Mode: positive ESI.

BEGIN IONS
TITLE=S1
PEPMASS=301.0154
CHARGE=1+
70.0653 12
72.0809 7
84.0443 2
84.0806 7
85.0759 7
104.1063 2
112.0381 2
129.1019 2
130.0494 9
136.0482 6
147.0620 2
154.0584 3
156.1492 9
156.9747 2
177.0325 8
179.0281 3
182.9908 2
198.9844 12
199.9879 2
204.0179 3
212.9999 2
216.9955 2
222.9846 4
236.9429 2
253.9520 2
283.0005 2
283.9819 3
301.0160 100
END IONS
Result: Fragments with one fitting formula: 85.0759 C4H9N2+, 84.0806 C5H10N+, 84.0443 C4H6NO+, 72.0809 C4H10N+, 70.0653 C4H8N+. It comes off at 18 s.

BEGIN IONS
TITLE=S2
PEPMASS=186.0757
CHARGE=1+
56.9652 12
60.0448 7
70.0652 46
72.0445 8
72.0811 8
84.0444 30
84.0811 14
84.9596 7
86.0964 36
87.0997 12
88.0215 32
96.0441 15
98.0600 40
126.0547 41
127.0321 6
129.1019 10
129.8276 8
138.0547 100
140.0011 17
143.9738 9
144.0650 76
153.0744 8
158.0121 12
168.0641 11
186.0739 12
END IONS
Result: Fragment formulas: 144.0650 C6H10NO3+, 138.0547 C7H8NO2+, 126.0547 C6H8NO2+, 70.0652 C4H8N+. Tentatively N-acetylglucosamine, CC(=O)NC1C(O)OC(CO)C(O)C1O (C8H15NO6, [M+H-2H2O]+). It comes off at 26 s.
Ranked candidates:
- N-acetylglucosamine, CC(=O)NC1C(O)OC(CO)C(O)C1O as [M+H-2H2O]+ (58%)
- CC(=O)NC1C2OCC(O2)C(O)C1O as [M+H-H2O]+ (6%)
- N-Acetyl-D-Mannosamine, CC(=O)NC(C=O)C(O)C(O)C(O)CO as [M+H-2H2O]+ (4%)
- CC(=O)NC1=CC(O)C(CO)OC1O as [M+H-H2O]+ (4%)
- not listed (28%)

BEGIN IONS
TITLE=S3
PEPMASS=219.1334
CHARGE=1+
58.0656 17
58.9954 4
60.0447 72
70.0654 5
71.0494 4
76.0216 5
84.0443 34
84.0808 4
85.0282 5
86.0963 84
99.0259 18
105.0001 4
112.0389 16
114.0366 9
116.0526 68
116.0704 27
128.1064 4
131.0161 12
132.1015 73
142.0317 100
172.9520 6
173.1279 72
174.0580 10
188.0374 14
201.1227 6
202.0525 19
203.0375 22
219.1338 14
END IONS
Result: Peaks explained: 173.1279 C8H17N2O2+, 132.1015 C6H14NO2+, 116.0704 C5H10NO2+, 86.0963 C5H12N+, 84.0443 C4H6NO+, 60.0447 C2H6NO+. The ion is C9H19N2O4+. Likely class: Carboxylic acids and derivatives. It comes off at 30 s.

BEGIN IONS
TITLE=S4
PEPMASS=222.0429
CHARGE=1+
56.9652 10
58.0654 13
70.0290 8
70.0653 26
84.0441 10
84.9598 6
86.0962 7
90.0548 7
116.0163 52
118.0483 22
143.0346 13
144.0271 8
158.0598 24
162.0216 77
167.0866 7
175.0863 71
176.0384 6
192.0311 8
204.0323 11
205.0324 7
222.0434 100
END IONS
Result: Mass differences fit H2O to 204.0323, C2H4O2 to 162.0216. Fragments with one fitting formula: 90.0548 C3H8NO2+, 86.0962 C5H12N+, 84.0441 C4H6NO+, 70.0653 C4H8N+, 70.0290 C3H4NO+, 58.0654 C3H8N+. It comes off at 31 s.

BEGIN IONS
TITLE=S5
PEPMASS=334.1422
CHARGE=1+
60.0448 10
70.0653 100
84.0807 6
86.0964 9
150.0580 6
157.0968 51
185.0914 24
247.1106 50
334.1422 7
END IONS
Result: Fragments: 247.1106 C10H19N2O3S+, 157.0968 C7H13N2O2+, 70.0653 C4H8N+. Tentatively Pro-Ser-Met, CSCCC(NC(=O)C(CO)NC(=O)C1CCCN1)C(=O)O or a related isomer (C13H23N3O5S, [M+H]+). Likely class: Carboxylic acids and derivatives. It comes off at 31 s.
Ranked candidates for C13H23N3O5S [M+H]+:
- Pro-Ser-Met, CSCCC(NC(=O)C(CO)NC(=O)C1CCCN1)C(=O)O (43%)
- not listed (57%)

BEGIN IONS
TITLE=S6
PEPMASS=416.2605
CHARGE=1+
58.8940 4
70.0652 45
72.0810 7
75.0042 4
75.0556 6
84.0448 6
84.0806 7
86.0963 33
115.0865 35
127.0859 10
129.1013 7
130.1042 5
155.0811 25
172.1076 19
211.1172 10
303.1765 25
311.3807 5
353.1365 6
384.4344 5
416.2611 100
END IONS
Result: Fragments with one fitting formula: 172.1076 C7H14N3O2+, 155.0811 C7H11N2O2+, 127.0859 C6H11N2O+, 115.0865 C5H11N2O+, 86.0963 C5H12N+, 84.0806 C5H10N+, 72.0810 C4H10N+, 70.0652 C4H8N+. It comes off at 33 s.

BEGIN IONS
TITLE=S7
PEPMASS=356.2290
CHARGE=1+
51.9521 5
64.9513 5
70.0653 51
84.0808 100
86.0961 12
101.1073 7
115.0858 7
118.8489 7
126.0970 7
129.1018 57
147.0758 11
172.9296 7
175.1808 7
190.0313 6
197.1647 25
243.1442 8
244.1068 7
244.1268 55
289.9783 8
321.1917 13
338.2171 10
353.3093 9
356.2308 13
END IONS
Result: Mass differences fit H2O + NH3 to 321.1917. Fragments with one fitting formula: 147.0758 C5H11N2O3+, 129.1018 C6H13N2O+, 115.0858 C5H11N2O+, 101.1073 C5H13N2+, 86.0961 C5H12N+, 84.0808 C5H10N+, 70.0653 C4H8N+. It comes off at 38 s.

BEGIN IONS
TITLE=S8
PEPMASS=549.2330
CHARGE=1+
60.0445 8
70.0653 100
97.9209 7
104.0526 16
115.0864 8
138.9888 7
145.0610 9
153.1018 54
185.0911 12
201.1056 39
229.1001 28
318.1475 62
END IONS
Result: Fragments with one fitting formula: 153.1018 C8H13N2O+, 145.0610 C5H9N2O3+, 115.0864 C5H11N2O+, 70.0653 C4H8N+, 60.0445 C2H6NO+. It comes off at 42 s.

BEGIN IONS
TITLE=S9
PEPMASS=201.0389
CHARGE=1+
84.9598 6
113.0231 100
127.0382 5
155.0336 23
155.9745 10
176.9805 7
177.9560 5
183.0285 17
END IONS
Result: C8H9O6+; most likely C8H8O6 as [M+H]+. No structure assigned. It comes off at 46 s.

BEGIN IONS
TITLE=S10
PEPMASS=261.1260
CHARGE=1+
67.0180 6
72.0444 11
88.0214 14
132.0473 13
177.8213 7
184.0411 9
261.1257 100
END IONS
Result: Fragment formulas: 132.0473 C5H10NOS+, 88.0214 C3H6NS+, 72.0444 C3H6NO+. C11H21N2O3S+; most likely C11H20N2O3S as [M+H]+. No structure assigned. Likely class: Carboxylic acids and derivatives. It comes off at 88 s.

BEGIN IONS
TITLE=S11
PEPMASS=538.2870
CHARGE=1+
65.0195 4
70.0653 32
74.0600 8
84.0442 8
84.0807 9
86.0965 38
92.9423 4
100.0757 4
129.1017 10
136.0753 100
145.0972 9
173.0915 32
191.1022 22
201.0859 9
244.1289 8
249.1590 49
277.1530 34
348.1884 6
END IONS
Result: Candidate ion formulas, none certain: C28H41N3NaO6+ (92% of fragment height). Fragments with one fitting formula: 173.0915 C7H13N2O3+, 145.0972 C6H13N2O2+, 136.0753 C8H10NO+, 129.1017 C6H13N2O+, 86.0965 C5H12N+, 84.0807 C5H10N+, 84.0442 C4H6NO+, 70.0653 C4H8N+. It comes off at 128 s.

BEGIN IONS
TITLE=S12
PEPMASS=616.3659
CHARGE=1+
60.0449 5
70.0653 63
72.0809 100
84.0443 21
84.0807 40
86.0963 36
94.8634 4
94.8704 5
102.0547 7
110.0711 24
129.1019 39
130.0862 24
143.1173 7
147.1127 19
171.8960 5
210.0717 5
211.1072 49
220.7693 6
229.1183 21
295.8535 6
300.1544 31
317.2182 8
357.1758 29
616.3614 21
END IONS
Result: Candidate ion formulas, none certain: C30H51N5NaO7+ (92% of fragment height). Fragments with one fitting formula: 130.0862 C6H12NO2+, 129.1019 C6H13N2O+, 110.0711 C5H8N3+, 86.0963 C5H12N+, 84.0807 C5H10N+, 84.0443 C4H6NO+, 72.0809 C4H10N+, 70.0653 C4H8N+. It comes off at 152 s.

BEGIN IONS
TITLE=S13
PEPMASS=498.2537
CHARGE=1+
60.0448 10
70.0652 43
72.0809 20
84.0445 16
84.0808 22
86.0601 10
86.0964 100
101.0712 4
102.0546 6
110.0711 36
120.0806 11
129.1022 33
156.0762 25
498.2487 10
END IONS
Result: C20H37N5NaO8+; most likely C20H37N5O8 as [M+Na]+. No structure assigned. Another ion of the same compound would help confirm this. It comes off at 154 s.

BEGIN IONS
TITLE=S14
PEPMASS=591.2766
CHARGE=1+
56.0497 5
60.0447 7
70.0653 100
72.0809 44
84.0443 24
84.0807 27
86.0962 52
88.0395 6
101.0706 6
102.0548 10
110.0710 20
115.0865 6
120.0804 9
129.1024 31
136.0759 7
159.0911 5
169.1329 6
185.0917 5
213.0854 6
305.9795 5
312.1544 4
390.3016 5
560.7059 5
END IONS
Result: C27H39N6O9+; most likely C27H38N6O9 as [M+H]+. No structure assigned. It comes off at 168 s.
Ranked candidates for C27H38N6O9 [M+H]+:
- CC(C)C(NC(=O)C1CCCN1C(=O)C(N)CC(=O)O)C(=O)NC(CC(N)=O)C(=O)NC(Cc1ccccc1)C(=O)O (in silico) (21%)
- not listed (79%)

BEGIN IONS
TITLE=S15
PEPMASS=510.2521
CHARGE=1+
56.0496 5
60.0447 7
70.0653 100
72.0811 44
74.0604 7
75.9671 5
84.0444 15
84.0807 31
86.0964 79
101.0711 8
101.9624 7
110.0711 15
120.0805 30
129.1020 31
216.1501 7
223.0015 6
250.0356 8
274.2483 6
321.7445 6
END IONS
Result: Candidate ion formulas, none certain: C21H37N5NaO8+ (91% of fragment height). Fragments with one fitting formula: 129.1020 C6H13N2O+, 120.0805 C8H10N+, 110.0711 C5H8N3+, 86.0964 C5H12N+, 84.0807 C5H10N+, 84.0444 C4H6NO+, 72.0811 C4H10N+, 70.0653 C4H8N+. It comes off at 184 s.

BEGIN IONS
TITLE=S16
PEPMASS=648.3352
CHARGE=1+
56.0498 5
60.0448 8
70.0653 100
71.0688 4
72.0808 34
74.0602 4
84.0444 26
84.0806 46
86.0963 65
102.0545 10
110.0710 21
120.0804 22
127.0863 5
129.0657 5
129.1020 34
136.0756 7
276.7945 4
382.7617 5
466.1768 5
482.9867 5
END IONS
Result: Fragments with one fitting formula: 129.1020 C6H13N2O+, 120.0804 C8H10N+, 110.0710 C5H8N3+, 86.0963 C5H12N+, 84.0806 C5H10N+, 84.0444 C4H6NO+, 72.0808 C4H10N+, 70.0653 C4H8N+. It comes off at 203 s.

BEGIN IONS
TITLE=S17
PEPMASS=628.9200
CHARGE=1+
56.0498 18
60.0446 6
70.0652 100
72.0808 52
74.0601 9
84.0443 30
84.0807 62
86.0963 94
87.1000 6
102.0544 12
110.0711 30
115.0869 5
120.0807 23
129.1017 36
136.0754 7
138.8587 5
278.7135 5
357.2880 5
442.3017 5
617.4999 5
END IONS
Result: Fragments with one fitting formula: 129.1017 C6H13N2O+, 120.0807 C8H10N+, 110.0711 C5H8N3+, 86.0963 C5H12N+, 84.0807 C5H10N+, 84.0443 C4H6NO+, 72.0808 C4H10N+, 70.0652 C4H8N+. It comes off at 206 s.

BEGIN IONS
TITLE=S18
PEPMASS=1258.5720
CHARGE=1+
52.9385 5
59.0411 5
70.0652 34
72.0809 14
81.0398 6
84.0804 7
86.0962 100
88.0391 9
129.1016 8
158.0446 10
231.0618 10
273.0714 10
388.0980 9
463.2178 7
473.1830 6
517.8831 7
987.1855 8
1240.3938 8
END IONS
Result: Fragments with one fitting formula: 158.0446 C6H8NO4+, 129.1016 C6H13N2O+, 88.0391 C3H6NO2+, 86.0962 C5H12N+, 84.0804 C5H10N+, 72.0809 C4H10N+, 70.0652 C4H8N+. It comes off at 221 s.

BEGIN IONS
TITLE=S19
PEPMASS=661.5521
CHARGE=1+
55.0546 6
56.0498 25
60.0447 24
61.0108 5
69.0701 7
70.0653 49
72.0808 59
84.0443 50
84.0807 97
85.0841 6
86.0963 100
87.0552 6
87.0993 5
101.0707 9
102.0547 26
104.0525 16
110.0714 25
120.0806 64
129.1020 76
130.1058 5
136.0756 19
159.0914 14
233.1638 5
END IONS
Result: Fragments with one fitting formula: 129.1020 C6H13N2O+, 120.0806 C8H10N+, 102.0547 C4H8NO2+, 86.0963 C5H12N+, 84.0807 C5H10N+, 84.0443 C4H6NO+, 72.0808 C4H10N+, 70.0653 C4H8N+. It comes off at 231 s.

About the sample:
Species: Mus musculus
MS platform: Q Exactive
Preparation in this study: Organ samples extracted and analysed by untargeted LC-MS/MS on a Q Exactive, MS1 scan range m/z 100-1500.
Material: brain
Sex: female
Dataset: ABX 3D Mouse Plates 22-28
Repository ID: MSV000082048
